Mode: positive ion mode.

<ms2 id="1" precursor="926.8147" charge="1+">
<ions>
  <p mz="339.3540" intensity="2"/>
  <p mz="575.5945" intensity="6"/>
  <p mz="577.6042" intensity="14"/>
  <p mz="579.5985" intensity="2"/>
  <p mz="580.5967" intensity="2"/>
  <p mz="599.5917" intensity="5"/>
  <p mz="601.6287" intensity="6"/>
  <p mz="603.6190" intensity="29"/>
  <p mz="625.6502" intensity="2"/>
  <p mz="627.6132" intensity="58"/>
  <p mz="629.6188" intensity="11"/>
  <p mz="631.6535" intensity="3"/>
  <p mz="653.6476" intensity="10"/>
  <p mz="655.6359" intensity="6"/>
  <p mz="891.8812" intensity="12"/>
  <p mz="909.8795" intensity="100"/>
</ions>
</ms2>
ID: Best ion formula, uncertain: C59H108NO6+. This scan alone may not settle the call. Some main peaks are unassigned, so the spectrum may be mixed. Eluted at 71.7 min.

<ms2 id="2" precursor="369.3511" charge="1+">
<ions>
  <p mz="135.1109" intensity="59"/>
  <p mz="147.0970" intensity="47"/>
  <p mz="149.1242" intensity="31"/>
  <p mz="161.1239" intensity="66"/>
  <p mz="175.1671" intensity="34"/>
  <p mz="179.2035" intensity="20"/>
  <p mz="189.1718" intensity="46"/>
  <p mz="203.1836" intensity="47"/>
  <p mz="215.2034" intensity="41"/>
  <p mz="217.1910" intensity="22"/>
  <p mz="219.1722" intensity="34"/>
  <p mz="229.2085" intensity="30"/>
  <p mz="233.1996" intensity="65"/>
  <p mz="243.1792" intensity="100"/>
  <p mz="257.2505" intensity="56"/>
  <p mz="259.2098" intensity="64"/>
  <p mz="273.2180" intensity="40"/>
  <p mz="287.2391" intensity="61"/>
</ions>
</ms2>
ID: The ion is C27H45+. This scan alone may not settle the call. Some main peaks are unassigned, so the spectrum may be mixed. Eluted at 73.6 min.

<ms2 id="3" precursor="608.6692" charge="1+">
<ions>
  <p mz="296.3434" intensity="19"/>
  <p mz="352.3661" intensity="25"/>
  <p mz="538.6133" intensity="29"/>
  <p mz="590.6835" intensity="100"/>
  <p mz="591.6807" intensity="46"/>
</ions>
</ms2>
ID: Best ion formula, uncertain: C41H86NO+. Eluted at 75.6 min.

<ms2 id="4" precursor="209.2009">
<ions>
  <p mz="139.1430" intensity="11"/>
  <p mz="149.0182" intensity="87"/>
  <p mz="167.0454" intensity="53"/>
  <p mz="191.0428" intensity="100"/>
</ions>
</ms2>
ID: The ion is C13H25N2+. This scan alone may not settle the call. Some main peaks are unassigned, so the spectrum may be mixed. Eluted at 73.4 min.

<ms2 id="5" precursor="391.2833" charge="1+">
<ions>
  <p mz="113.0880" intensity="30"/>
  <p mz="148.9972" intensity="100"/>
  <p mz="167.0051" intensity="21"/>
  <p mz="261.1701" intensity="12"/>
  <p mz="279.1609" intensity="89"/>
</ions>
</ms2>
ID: Best ion formula, uncertain: C24H39O4+. Some main peaks are unassigned, so the spectrum may be mixed. Eluted at 77.9 min.

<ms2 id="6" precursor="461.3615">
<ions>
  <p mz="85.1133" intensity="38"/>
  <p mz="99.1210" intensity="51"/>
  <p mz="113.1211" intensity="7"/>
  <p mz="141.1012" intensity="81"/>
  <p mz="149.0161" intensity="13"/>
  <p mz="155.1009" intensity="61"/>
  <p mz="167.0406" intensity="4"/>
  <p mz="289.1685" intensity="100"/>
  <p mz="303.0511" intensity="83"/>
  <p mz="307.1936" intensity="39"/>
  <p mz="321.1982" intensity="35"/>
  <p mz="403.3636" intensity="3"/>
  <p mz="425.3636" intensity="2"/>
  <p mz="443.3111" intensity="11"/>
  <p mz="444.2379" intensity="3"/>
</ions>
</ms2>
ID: Best ion formula, uncertain: C29H49O4+. This scan alone may not settle the call. Some main peaks are unassigned, so the spectrum may be mixed. Eluted at 73.0 min.

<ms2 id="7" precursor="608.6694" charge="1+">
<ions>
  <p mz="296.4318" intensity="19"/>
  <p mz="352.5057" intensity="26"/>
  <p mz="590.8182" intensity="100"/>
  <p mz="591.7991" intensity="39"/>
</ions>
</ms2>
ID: Likely inorganic or metal-containing ion. This scan alone may not settle the call. Estimated probability 0.76. Eluted at 72.4 min.

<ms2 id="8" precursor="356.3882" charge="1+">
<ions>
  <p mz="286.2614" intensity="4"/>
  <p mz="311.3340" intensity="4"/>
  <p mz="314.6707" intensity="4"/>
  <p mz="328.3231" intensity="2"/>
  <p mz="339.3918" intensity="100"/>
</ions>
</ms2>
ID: Best ion formula, uncertain: C23H50NO+. Eluted at 77.0 min.

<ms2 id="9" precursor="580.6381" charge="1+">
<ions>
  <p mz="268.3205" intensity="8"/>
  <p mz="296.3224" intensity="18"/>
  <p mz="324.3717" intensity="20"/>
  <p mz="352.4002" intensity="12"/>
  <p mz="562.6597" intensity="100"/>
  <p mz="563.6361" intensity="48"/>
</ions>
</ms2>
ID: Likely inorganic or metal-containing ion. Estimated probability 0.80. Eluted at 73.2 min.

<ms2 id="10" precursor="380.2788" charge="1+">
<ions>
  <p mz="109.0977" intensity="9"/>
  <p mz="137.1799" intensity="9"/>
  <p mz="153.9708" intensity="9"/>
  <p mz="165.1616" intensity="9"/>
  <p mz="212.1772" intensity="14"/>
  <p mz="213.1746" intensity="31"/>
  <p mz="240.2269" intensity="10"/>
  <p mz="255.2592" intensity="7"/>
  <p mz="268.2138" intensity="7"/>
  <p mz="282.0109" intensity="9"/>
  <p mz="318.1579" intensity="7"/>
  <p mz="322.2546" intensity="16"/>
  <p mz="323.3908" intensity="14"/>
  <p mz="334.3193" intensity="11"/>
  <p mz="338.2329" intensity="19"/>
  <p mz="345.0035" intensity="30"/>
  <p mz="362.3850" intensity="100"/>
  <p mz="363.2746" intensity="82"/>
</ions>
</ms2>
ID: Best ion formula, uncertain: C22H38NO4+. This scan alone may not settle the call. Eluted at 75.7 min.

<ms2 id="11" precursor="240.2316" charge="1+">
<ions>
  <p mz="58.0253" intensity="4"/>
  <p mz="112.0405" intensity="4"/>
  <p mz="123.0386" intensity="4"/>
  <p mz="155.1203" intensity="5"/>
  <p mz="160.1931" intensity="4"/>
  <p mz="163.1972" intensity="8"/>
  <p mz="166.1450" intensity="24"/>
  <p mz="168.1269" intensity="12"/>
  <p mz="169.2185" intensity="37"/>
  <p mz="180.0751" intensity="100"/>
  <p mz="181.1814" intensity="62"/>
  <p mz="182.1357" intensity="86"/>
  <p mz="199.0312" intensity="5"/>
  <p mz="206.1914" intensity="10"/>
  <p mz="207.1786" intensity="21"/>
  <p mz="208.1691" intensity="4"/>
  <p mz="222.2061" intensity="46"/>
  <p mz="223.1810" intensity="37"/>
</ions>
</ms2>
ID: The ion is C15H30NO+. This scan alone may not settle the call. Some main peaks are unassigned, so the spectrum may be mixed. Eluted at 77.5 min.

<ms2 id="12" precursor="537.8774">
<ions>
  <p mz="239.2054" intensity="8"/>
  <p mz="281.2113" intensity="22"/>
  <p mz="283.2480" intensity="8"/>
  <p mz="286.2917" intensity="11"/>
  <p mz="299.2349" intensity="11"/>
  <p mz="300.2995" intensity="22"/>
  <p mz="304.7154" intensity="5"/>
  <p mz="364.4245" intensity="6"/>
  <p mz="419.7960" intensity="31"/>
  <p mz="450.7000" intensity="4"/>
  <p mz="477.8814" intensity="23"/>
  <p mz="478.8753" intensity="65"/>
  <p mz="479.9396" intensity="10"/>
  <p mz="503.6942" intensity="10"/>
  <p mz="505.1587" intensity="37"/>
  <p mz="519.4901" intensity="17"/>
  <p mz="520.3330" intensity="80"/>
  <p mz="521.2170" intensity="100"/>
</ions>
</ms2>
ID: Likely inorganic or metal-containing ion. This scan alone may not settle the call. Estimated probability 0.78. Eluted at 76.3 min.

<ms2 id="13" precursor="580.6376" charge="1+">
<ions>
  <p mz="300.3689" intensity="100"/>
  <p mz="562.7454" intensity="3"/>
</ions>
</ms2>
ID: Best ion formula, uncertain: C39H82NO+. This scan alone may not settle the call. Some main peaks are unassigned, so the spectrum may be mixed. Eluted at 74.2 min.

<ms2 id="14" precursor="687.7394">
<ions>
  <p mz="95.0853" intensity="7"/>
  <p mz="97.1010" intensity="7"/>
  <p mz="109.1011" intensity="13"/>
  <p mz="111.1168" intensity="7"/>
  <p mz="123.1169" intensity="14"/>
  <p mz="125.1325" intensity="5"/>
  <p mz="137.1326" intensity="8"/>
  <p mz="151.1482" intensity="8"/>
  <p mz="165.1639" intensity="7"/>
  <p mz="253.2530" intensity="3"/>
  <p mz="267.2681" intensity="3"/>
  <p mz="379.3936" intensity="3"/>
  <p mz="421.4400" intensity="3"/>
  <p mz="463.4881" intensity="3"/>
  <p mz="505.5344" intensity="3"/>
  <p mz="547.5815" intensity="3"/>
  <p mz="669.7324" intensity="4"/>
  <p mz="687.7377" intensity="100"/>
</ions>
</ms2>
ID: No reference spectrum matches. Formula candidates: C48H95O+, score 0.55. The first would be C48H94O as [M+H]+. Assuming C48H95O+: fragment formulas: 547.5815 C38H75O+, 505.5344 C35H69O+, 463.4881 C32H63O+, 421.4400 C29H57O+, 379.3936 C26H51O+, 267.2681 C18H35O+, 253.2530 C17H33O+, 165.1639 C12H21+, 151.1482 C11H19+, 137.1326 C10H17+, 125.1325 C9H17+, 123.1169 C9H15+, 111.1168 C8H15+, 109.1011 C8H13+, 97.1010 C7H13+, 95.0853 C7H11+. Mass differences fit H2O to 669.7324. Eluted at 72.3 min.

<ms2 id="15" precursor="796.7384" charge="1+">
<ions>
  <p mz="495.4814" intensity="9"/>
  <p mz="509.5039" intensity="3"/>
  <p mz="523.5115" intensity="100" ann="C34H67O3+"/>
  <p mz="537.4844" intensity="15"/>
  <p mz="551.5228" intensity="57"/>
  <p mz="579.5338" intensity="5" ann="C37H71O4+"/>
</ions>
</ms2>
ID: Best ion formula, uncertain: C49H98NO6+. Eluted at 71.3 min.

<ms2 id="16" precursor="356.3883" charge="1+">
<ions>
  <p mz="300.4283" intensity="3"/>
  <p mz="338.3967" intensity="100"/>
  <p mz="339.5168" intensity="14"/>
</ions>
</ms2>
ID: The ion is C23H50NO+. This scan alone may not settle the call. Some main peaks are unassigned, so the spectrum may be mixed. Eluted at 73.5 min.

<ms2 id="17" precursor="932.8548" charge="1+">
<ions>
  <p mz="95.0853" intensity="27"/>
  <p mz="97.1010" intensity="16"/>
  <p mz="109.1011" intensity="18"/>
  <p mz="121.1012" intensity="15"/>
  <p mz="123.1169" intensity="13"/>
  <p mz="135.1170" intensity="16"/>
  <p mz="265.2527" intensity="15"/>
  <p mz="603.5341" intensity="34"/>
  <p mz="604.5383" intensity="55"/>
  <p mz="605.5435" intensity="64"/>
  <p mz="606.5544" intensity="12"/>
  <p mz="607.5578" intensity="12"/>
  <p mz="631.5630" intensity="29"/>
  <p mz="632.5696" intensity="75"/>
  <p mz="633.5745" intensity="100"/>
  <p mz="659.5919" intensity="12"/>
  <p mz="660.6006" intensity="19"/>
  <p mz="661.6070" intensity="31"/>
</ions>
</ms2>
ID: Best ion formula, uncertain: C59H112NO6+. The selected precursor is its M+2 isotope peak. Eluted at 72.9 min.

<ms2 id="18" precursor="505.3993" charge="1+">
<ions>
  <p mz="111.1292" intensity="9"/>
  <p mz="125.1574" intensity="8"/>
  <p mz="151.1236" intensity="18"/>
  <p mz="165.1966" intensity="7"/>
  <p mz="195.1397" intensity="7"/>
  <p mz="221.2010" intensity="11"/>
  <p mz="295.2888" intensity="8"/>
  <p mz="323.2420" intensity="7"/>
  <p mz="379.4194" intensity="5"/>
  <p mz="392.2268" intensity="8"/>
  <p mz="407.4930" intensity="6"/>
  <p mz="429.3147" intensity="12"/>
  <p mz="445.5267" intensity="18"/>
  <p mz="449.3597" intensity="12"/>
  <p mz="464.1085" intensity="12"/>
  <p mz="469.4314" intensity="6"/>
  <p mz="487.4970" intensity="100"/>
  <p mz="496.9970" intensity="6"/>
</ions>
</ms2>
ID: Best ion formula, uncertain: C30H53N2O4+. This scan alone may not settle the call. Eluted at 73.0 min.

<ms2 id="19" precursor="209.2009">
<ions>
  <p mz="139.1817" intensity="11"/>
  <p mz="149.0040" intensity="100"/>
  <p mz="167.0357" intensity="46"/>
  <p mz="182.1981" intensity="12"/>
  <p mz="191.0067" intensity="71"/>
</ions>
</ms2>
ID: The ion is C13H25N2+. This scan alone may not settle the call. Some main peaks are unassigned, so the spectrum may be mixed. Eluted at 76.6 min.

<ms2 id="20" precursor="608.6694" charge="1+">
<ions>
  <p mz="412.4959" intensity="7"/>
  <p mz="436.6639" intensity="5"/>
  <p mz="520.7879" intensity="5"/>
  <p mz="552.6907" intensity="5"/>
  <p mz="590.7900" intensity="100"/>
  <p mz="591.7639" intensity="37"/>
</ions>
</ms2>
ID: Best ion formula, uncertain: C41H86NO+. Eluted at 74.5 min.

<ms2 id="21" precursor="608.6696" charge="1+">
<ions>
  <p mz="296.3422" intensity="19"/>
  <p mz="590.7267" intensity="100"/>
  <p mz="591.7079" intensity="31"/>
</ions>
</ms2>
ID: Best ion formula, uncertain: C41H86NO+. Eluted at 73.5 min.

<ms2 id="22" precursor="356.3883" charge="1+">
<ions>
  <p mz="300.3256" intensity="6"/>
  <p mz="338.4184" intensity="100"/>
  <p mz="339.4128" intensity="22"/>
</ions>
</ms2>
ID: Best ion formula, uncertain: C23H50NO+. Some main peaks are unassigned, so the spectrum may be mixed. Eluted at 71.4 min.

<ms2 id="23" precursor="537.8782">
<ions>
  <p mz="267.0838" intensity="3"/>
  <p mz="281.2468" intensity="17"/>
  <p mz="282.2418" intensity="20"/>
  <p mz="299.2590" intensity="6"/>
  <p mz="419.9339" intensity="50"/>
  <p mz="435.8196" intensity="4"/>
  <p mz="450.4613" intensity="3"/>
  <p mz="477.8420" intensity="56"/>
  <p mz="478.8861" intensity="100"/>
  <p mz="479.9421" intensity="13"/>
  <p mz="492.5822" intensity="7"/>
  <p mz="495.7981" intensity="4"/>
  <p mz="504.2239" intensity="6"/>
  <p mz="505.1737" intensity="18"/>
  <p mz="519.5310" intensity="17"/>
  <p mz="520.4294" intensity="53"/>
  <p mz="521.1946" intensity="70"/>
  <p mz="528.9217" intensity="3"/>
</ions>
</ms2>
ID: Likely inorganic or metal-containing ion. This scan alone may not settle the call. Estimated probability 0.78. Eluted at 74.6 min.

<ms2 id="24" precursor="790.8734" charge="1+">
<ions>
  <p mz="296.3318" intensity="1" ann="C20H42N+"/>
  <p mz="506.5668" intensity="1" ann="C35H72N+"/>
  <p mz="520.5824" intensity="1" ann="C36H74N+"/>
  <p mz="534.5989" intensity="15" ann="C37H76N+"/>
  <p mz="535.6014" intensity="6"/>
  <p mz="536.6058" intensity="1"/>
  <p mz="538.5931" intensity="1" ann="C36H76NO+"/>
  <p mz="562.6303" intensity="1" ann="C39H80N+"/>
  <p mz="772.8662" intensity="4" ann="C54H110N+ loss of H2O"/>
  <p mz="773.8699" intensity="3"/>
  <p mz="774.8745" intensity="1"/>
  <p mz="790.8757" intensity="100" ann="precursor"/>
</ions>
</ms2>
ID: [M+H]+ of C54H111NO; a weak lead is N,N-dioctadecyloctadecan-1-amine oxide, CCCCCCCCCCCCCCCCCC[N+]([O-])(CCCCCCCCCCCCCCCCCC)CCCCCCCCCCCCCCCCCC or something close to it. Estimated probability 0.60. Eluted at 73.5 min.
Possible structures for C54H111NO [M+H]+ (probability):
0.60 N,N-dioctadecyloctadecan-1-amine oxide, CCCCCCCCCCCCCCCCCC[N+]([O-])(CCCCCCCCCCCCCCCCCC)CCCCCCCCCCCCCCCCCC
0.40 none of these

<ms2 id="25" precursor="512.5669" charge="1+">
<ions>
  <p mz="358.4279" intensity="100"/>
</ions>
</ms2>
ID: Best ion formula, uncertain: C34H72NO+. The selected precursor is its M+2 isotope peak. Eluted at 73.1 min.

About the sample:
Species: Homo sapiens
MS platform: LTQ Orbitrap Velos
Sample metadata: treatment: mock infection; method: lipidomics, positive mode, HSS T3 column, LTQ Orbitrap Velos; time: 48 h; extract: MPLEx chloroform phase (lipids); material: primary human microvascular endothelial cells
Data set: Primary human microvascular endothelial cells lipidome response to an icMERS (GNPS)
